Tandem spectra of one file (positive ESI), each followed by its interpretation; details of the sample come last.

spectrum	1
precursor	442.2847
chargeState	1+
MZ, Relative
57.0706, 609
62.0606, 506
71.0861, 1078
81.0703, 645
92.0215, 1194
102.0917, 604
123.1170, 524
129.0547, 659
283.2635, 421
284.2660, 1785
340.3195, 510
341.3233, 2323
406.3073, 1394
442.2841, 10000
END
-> Fragments with one fitting formula: 129.0547 C6H9O3+, 123.1170 C9H15+, 102.0917 C5H12NO+, 81.0703 C6H9+, 71.0861 C5H11+, 62.0606 C2H8NO+. Retention 380 s.

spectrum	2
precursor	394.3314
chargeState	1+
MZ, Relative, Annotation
69.0706, 1661, C5H9+
70.0658, 10000, C4H8N+
71.0862, 1027, C5H11+
83.0861, 917, C6H11+
97.1016, 816, C7H13+
109.1017, 762, C8H13+
130.0863, 9902, C6H12NO2+
149.0232, 2299, 
150.0264, 2079, 
151.0282, 1440, 
201.0446, 847, 
376.2597, 1482, 
377.2626, 914, 
394.3325, 3762, precursor
END
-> Ion C24H44NO3+, likely [M+H]+ of C24H43NO3; structure open. Estimated probability 0.74. Retention 380 s.

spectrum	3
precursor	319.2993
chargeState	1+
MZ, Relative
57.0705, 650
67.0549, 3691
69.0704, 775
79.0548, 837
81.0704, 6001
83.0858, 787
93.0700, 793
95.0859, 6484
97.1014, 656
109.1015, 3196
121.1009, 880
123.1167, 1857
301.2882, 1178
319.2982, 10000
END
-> Fragments with one fitting formula: 123.1167 C9H15+, 109.1015 C8H13+, 97.1014 C7H13+, 95.0859 C7H11+, 93.0700 C7H9+, 83.0858 C6H11+, 81.0704 C6H9+, 79.0548 C6H7+, 69.0704 C5H9+, 57.0705 C4H9+. Retention 380 s.

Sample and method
Species: Homo sapiens
Instrument: Q-Exactive MS
Study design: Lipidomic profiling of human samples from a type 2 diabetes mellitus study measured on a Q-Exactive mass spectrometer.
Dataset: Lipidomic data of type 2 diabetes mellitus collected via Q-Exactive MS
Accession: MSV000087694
